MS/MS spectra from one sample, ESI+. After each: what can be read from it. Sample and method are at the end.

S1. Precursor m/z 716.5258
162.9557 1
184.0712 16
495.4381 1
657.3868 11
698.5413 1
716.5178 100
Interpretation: Ion formula probably C39H75NO8P+. This scan alone may not settle the call. Observed at 5.1 min.

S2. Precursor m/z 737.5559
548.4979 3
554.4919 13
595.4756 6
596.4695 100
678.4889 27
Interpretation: Tentatively the lipid SM 35:2;O2 (C40H79N2O6P, [M+Na]+). This scan alone may not settle the call. Observed at 5.6 min.

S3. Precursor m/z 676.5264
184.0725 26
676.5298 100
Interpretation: Likely the lipid PC O-29:1 (C37H74NO7P, [M+H]+). Observed at 5.4 min.
Peak formulas, by exact mass: 184.0725 = C5H15NO4P+ | 676.5298 = precursor

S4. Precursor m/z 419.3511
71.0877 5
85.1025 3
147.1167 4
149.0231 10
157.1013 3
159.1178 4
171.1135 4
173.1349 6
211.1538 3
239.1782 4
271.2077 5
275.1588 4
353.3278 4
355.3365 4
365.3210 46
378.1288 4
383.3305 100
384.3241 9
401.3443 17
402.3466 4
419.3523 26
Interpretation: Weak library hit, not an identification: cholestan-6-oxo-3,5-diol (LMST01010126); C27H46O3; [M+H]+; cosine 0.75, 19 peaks. Candidate ion formulas, none certain: C27H47O3+ (score 0.89, explains 48%). Assuming C27H47O3+: fragment formulas: 383.3305 C27H43O+, 365.3210 C27H41+, 355.3365 C26H43+. Mass differences fit 2 H2O to 383.3305. Observed at 4.0 min.

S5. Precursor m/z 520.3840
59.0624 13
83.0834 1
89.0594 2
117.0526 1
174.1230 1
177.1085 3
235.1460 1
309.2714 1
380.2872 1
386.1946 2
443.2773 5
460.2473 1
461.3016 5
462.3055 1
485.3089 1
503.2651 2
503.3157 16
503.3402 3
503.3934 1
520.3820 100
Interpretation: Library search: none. No formula scored well. Fragments with one fitting formula: 174.1230 C7H16N3O2+, 89.0594 C4H9O2+. Observed at 3.0 min.

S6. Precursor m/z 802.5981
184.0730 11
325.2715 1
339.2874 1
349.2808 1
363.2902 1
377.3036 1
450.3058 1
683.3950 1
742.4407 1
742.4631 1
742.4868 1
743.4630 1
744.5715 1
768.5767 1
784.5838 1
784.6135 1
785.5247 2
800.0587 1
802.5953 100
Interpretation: Likely the lipid PC 36:2;O (C44H84NO9P, [M+H]+). Observed at 5.4 min.
Peak formulas, by exact mass: 184.0730 = C5H15NO4P+ | 325.2715 = C20H37O3+ | 339.2874 = C21H39O3+ | 363.2902 = C23H39O3+ | 377.3036 = C24H41O3+ | 784.5838 = C44H83NO8P+ | 802.5953 = precursor

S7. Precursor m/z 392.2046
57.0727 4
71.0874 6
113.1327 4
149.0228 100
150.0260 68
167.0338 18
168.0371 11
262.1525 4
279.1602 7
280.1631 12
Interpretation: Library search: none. Candidate ion formulas, none certain: C18H35NO4PS+ (score 0.10, explains 84%). Observed at 4.1 min.

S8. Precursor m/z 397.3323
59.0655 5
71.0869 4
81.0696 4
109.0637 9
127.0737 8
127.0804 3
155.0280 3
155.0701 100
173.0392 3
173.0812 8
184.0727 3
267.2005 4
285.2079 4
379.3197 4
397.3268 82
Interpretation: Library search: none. Candidate ion formulas, none certain: C24H45O4+ (score 0.95, explains 52%). The first would be C24H44O4 as [M+H]+. Assuming C24H45O4+: peaks explained: 173.0812 C8H13O4+, 155.0701 C8H11O3+, 109.0637 C7H9O+, 81.0696 C6H9+. Observed at 5.0 min.

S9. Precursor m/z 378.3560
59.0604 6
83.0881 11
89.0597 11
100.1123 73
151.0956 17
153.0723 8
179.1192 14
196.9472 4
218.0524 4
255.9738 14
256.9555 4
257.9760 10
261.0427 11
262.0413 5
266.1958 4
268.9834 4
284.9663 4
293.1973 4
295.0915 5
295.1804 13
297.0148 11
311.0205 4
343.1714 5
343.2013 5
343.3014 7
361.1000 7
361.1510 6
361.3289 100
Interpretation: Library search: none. No formula scored well. Mass differences fit NH3 to 361.3289. Fragments with one fitting formula: 100.1123 C6H14N+, 89.0597 C4H9O2+, 59.0604 C2H7N2+. Observed at 3.3 min.

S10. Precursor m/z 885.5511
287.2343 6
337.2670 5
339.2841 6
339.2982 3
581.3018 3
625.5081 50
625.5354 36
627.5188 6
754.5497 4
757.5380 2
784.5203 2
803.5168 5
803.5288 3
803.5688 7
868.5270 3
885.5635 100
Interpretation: Ion formula probably C47H82O13P+. Observed at 5.6 min.
Peak formulas, by exact mass: 627.5188 = C37H71O7+ | 803.5168 = C46H76O9P+ | 803.5688 = C47H79O10+

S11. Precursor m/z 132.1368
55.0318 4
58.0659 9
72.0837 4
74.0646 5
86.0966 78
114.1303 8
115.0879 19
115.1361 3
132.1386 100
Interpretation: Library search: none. No formula scored well. Fragments with one fitting formula: 86.0966 C5H12N+, 58.0659 C3H8N+. Commonly read as 86.0966 (leucine or isoleucine immonium), though other structures fit. Observed at 3.5 min.

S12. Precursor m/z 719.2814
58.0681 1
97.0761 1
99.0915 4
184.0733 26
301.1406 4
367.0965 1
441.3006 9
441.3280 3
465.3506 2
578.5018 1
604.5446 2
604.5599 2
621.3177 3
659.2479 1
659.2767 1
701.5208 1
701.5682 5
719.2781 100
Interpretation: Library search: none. No formula scored well. Fragments with one fitting formula: 99.0915 C5H11N2+, 97.0761 C5H9N2+. Observed at 4.8 min.

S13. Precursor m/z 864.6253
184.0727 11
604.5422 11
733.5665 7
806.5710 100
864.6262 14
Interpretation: Ion formula probably C46H88NO13+. The selected precursor is its M+2 isotope peak. Observed at 6.0 min.

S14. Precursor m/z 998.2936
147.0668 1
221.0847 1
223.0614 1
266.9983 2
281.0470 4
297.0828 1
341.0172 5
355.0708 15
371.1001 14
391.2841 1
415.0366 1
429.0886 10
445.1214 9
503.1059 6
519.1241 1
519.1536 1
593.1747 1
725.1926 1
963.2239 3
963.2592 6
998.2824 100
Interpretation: Likely siloxane background ion. Observed at 7.3 min.

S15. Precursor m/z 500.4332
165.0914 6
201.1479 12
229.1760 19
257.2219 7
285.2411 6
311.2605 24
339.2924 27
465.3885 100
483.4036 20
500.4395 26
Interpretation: The ion is C29H58NO5+. This scan alone may not settle the call. Observed at 5.6 min.

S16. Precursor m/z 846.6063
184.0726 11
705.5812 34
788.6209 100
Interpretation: Ion formula probably C49H85NO8P+. This scan alone may not settle the call. Observed at 7.3 min.

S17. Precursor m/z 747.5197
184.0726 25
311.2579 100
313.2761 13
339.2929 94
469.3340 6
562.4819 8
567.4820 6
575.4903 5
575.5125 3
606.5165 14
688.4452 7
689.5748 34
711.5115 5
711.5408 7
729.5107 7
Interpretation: The ion is C40H76O10P+. This scan alone may not settle the call. Observed at 5.2 min.

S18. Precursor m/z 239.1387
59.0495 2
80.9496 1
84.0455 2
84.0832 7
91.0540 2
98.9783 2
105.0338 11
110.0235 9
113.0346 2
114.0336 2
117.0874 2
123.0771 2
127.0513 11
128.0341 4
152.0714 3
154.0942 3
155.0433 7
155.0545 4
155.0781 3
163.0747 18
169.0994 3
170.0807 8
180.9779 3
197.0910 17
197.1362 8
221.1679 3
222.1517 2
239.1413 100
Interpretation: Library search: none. Candidate ion formulas, none certain: C12H19N2O3+ (score 0.20, explains 47%). Mass differences fit C3H6 to 197.0910. Fragments with one fitting formula: 152.0714 C8H10NO2+, 128.0341 C5H6NO3+, 110.0235 C5H4NO2+, 91.0540 C7H7+, 59.0495 C3H7O+. Observed at 4.5 min.

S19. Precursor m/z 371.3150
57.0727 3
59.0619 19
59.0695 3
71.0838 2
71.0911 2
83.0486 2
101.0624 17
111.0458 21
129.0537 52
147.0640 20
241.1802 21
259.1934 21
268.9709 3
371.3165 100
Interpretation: Ion formula probably C22H43O4+. The call may need more than this one scan. Observed at 3.8 min.
Peak formulas, by exact mass: 83.0486 = C5H7O+ | 129.0537 = C6H9O3+ | 147.0640 = C6H11O4+ | 241.1802 = C14H25O3+ | 371.3165 = precursor
Structure candidates for C22H42O4 [M+H]+, most likely first: 44% Di(2-ethylhexyl) adipate, CCCCC(CC)COC(=O)CCCCC(=O)OCC(CC)CCCC | 8% Dioctyl adipate, CCCCCCCCOC(=O)CCCCC(=O)OCCCCCCCC | 3% 6-hexadecoxy-6-oxohexanoic acid, CCCCCCCCCCCCCCCCOC(=O)CCCCC(=O)O | 45% none of these

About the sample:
Species: Homo sapiens
Study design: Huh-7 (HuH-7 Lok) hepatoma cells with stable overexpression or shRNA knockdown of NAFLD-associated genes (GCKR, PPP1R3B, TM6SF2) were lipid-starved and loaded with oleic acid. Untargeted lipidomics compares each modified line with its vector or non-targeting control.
Method: positive mode QTOF lipidomics
Material: cultured hepatoma cells
Time: 24 h
Genotype: non-targeting shRNA control
Strain: HuH-7 Lok
Medium: delipidated serum DMEM
Treatment: oleic acid 200 uM
Dataset: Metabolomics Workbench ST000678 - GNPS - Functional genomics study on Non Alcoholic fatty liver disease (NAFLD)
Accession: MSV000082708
